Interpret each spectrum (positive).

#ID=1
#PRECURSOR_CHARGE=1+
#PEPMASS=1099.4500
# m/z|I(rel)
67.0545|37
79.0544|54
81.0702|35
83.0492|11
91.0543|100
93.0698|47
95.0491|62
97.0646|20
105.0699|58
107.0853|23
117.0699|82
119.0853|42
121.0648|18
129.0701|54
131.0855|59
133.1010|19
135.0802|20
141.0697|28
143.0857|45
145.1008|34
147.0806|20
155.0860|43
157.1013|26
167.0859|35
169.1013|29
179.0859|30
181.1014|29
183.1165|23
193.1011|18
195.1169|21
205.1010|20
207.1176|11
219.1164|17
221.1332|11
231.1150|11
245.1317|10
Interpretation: By mass alone: 169.1013 C13H13+, 157.1013 C12H13+, 155.0860 C12H11+, 145.1008 C11H13+, 143.0857 C11H11+, 141.0697 C11H9+, 131.0855 C10H11+, 129.0701 C10H9+, 119.0853 C9H11+, 117.0699 C9H9+, 107.0853 C8H11+, 105.0699 C8H9+, 93.0698 C7H9+, 91.0543 C7H7+, 81.0702 C6H9+, 79.0544 C6H7+, 67.0545 C5H7+. Commonly read as 91.0543 (benzyl or tropylium), though other structures fit. No formula scored well. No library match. tR 3.8 min.

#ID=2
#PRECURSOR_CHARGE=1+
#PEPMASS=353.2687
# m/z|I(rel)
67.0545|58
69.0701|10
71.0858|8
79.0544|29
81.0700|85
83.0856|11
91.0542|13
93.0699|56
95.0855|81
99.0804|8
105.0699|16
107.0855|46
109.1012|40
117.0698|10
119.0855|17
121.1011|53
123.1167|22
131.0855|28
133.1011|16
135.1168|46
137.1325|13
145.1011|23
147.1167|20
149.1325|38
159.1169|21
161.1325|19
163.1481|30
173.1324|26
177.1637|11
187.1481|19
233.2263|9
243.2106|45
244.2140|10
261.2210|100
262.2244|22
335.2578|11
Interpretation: Tentatively the lipid MG 18:3 (C21H36O4, [M+H]+). tR 3.8 min.
Peaks:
  67.0545 C5H7+
  69.0701 C5H9+
  71.0858 C5H11+
  79.0544 C6H7+
  81.0700 C6H9+
  83.0856 C6H11+
  91.0542 C7H7+
  93.0699 C7H9+
  95.0855 C7H11+
  99.0804 C6H11O+
  105.0699 C8H9+
  107.0855 C8H11+
  109.1012 C8H13+
  117.0698 C9H9+
  119.0855 C9H11+
  123.1167 C9H15+
  131.0855 C10H11+
  135.1168 C10H15+
  137.1325 C10H17+
  145.1011 C11H13+
  147.1167 C11H15+
  149.1325 C11H17+
  159.1169 C12H15+
  161.1325 C12H17+
  163.1481 C12H19+
  173.1324 C13H17+
  177.1637 C13H21+
  187.1481 C14H19+
  233.2263 C17H29+
  243.2106 C18H27+
  261.2210 C18H29O+ (loss of C3H8O3)
  335.2578 C21H35O3+ (loss of H2O)

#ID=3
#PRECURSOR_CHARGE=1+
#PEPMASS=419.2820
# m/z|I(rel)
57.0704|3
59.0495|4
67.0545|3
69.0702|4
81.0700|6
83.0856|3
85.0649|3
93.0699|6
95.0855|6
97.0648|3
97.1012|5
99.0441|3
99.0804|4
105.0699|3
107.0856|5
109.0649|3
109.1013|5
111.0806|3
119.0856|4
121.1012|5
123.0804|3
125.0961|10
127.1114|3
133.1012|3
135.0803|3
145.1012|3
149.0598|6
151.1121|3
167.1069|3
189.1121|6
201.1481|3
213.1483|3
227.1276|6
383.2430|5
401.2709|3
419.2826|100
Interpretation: Mass differences fit H2O to 401.2709. Ranked ion formulas (unconfirmed): C22H43O5S+ (score 0.69, explains 95%). If right, neutral C22H42O5S, [M+H]+. If C22H43O5S+: main product ions: 401.2709 C22H41O4S+, 227.1276 C12H19O4+, 213.1483 C12H21O3+, 201.1481 C11H21O3+, 189.1121 C9H17O4+, 167.1069 C10H15O2+, 151.1121 C10H15O+, 149.0598 C9H9O2+, 145.1012 C11H13+, 127.1114 C8H15O+, 119.0856 C9H11+, 111.0806 C7H11O+, 109.1013 C8H13+, 109.0649 C7H9O+, 107.0856 C8H11+, 105.0699 C8H9+, 99.0804 C6H11O+, 99.0441 C5H7O2+, 97.1012 C7H13+, 97.0648 C6H9O+, 95.0855 C7H11+, 93.0699 C7H9+, 85.0649 C5H9O+, 83.0856 C6H11+, 81.0700 C6H9+, 69.0702 C5H9+, 67.0545 C5H7+, 59.0495 C3H7O+, 57.0704 C4H9+. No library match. tR 3.8 min.

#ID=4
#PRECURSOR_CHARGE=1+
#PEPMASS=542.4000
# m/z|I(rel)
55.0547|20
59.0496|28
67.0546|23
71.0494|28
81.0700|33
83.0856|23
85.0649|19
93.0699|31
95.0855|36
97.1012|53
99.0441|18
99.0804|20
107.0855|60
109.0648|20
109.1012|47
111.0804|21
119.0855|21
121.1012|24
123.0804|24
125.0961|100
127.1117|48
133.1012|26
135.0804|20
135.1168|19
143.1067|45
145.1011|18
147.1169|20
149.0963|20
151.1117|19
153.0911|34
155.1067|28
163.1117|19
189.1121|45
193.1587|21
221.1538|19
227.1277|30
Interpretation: C30H56NO7+; most likely C30H52O7 as [M+NH4]+. No structure assigned. This scan alone may not settle the call. tR 3.8 min.
Ranked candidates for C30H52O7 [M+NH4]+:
  Pseudodehydrothyrsiferol, C=C(CCC(O)C1(C)CCC(C(C)(C)O)O1)C1CCC2OC(C3(C)CCC(C(C)(C)O)O3)CCC2(C)O1 (0.21)
  CC(CO)C1CCC(C)(C2CCC(C)(C3CCC(C4(C)CCC(C5(C)CCC(C(C)(C)O)O5)O4)O3)O2)O1 (0.04)
  something else (0.75)
Peaks:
  55.0547 C4H7+
  59.0496 C3H7O+
  67.0546 C5H7+
  71.0494 C4H7O+
  81.0700 C6H9+
  83.0856 C6H11+
  85.0649 C5H9O+
  93.0699 C7H9+
  95.0855 C7H11+
  97.1012 C7H13+
  99.0441 C5H7O2+
  99.0804 C6H11O+
  107.0855 C8H11+
  109.0648 C7H9O+
  109.1012 C8H13+
  111.0804 C7H11O+
  119.0855 C9H11+
  127.1117 C8H15O+
  135.1168 C10H15+
  143.1067 C8H15O2+
  145.1011 C11H13+
  147.1169 C11H15+
  149.0963 C10H13O+
  151.1117 C10H15O+
  153.0911 C9H13O2+
  155.1067 C9H15O2+
  163.1117 C11H15O+
  189.1121 C9H17O4+
  193.1587 C13H21O+
  221.1538 C14H21O2+
  227.1277 C12H19O4+

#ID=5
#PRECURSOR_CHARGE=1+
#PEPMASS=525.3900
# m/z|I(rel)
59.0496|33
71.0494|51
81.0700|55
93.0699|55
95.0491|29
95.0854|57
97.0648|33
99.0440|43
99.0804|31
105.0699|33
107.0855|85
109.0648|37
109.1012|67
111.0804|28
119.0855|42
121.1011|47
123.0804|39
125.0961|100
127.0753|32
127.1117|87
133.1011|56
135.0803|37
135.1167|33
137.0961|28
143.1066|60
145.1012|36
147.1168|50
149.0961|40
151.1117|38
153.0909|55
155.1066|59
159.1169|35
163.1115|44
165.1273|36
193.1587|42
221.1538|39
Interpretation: By mass alone: 159.1169 C12H15+, 147.1168 C11H15+, 145.1012 C11H13+, 135.1167 C10H15+, 119.0855 C9H11+, 109.1012 C8H13+, 107.0855 C8H11+, 105.0699 C8H9+, 95.0854 C7H11+, 93.0699 C7H9+, 81.0700 C6H9+, 59.0496 C3H7O+. Ranked ion formulas (unconfirmed): C29H53N2O6+ (score 0.20, explains 100%); C34H53O4+ (score 0.14, explains 100%); C27H58O7P+ (score 0.14, explains 100%). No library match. tR 3.8 min.

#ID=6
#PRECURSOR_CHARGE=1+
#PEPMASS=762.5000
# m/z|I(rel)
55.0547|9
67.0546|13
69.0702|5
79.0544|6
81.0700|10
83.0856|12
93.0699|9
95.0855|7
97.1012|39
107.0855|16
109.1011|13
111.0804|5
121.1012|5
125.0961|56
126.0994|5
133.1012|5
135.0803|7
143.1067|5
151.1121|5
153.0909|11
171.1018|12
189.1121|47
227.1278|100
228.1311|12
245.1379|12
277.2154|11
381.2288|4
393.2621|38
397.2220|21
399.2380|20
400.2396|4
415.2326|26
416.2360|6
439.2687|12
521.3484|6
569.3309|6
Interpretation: C39H72NO13+; most likely C39H68O13 as [M+NH4]+. No structure assigned. tR 3.8 min.
Peaks:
  55.0547 C4H7+
  67.0546 C5H7+
  69.0702 C5H9+
  79.0544 C6H7+
  81.0700 C6H9+
  83.0856 C6H11+
  93.0699 C7H9+
  95.0855 C7H11+
  97.1012 C7H13+
  107.0855 C8H11+
  109.1011 C8H13+
  111.0804 C7H11O+
  143.1067 C8H15O2+
  151.1121 C10H15O+
  153.0909 C9H13O2+
  171.1018 C9H15O3+
  189.1121 C9H17O4+
  227.1278 C12H19O4+
  245.1379 C12H21O5+
  277.2154 C18H29O2+
  381.2288 C21H33O6+
  393.2621 C23H37O5+
  397.2220 C21H33O7+
  399.2380 C21H35O7+
  415.2326 C21H35O8+
  439.2687 C24H39O7+

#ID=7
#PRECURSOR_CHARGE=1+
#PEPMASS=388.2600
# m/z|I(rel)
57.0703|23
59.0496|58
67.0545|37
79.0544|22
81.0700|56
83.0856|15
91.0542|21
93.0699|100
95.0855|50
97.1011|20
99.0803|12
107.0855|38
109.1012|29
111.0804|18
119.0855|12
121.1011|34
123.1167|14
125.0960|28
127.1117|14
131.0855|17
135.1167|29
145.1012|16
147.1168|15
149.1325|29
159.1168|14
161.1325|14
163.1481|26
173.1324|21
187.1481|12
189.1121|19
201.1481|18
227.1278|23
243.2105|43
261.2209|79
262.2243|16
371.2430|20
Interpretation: By mass alone: 173.1324 C13H17+, 163.1481 C12H19+, 161.1325 C12H17+, 159.1168 C12H15+, 149.1325 C11H17+, 147.1168 C11H15+, 145.1012 C11H13+, 135.1167 C10H15+, 131.0855 C10H11+, 123.1167 C9H15+, 119.0855 C9H11+, 109.1012 C8H13+, 107.0855 C8H11+, 97.1011 C7H13+, 95.0855 C7H11+, 93.0699 C7H9+, 91.0542 C7H7+, 83.0856 C6H11+, 81.0700 C6H9+, 79.0544 C6H7+, 67.0545 C5H7+, 59.0496 C3H7O+, 57.0703 C4H9+. Commonly read as 91.0542 (benzyl or tropylium), though other structures fit. Ranked ion formulas (unconfirmed): C20H39NO4P+ (score 0.19, explains 100%); C22H34N3O3+ (score 0.10, explains 100%). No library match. tR 3.8 min.

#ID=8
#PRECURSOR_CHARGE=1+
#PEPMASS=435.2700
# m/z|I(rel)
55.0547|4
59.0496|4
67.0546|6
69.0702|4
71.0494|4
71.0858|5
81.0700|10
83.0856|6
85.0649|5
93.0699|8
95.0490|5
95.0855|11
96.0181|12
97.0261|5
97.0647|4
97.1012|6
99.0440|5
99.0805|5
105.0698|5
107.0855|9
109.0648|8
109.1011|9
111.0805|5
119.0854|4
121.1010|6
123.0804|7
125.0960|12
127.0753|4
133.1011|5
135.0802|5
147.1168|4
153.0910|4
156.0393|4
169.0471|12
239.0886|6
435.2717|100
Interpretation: C23H40NaO6+; most likely C23H40O6 as [M+Na]+. No structure assigned. Another ion of the same compound would help confirm this. tR 3.9 min.
Peaks:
  55.0547 C4H7+
  59.0496 C3H7O+
  67.0546 C5H7+
  69.0702 C5H9+
  71.0494 C4H7O+
  71.0858 C5H11+
  81.0700 C6H9+
  83.0856 C6H11+
  85.0649 C5H9O+
  93.0699 C7H9+
  95.0490 C6H7O+
  95.0855 C7H11+
  97.0261 C3H6NaO2+
  97.0647 C6H9O+
  97.1012 C7H13+
  99.0440 C5H7O2+
  99.0805 C6H11O+
  105.0698 C8H9+
  107.0855 C8H11+
  109.0648 C7H9O+
  109.1011 C8H13+
  111.0805 C7H11O+
  119.0854 C9H11+
  127.0753 C7H11O2+
  147.1168 C11H15+
  153.0910 C9H13O2+
  169.0471 C6H10NaO4+
  239.0886 C10H16NaO5+
  435.2717 precursor

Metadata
Sample origin: Homo sapiens
Mass spectrometer: Q Exactive
Method: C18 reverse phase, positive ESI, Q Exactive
Time: day 4
Extract: ethanol-water (9:1)
Material: oral cavity swab
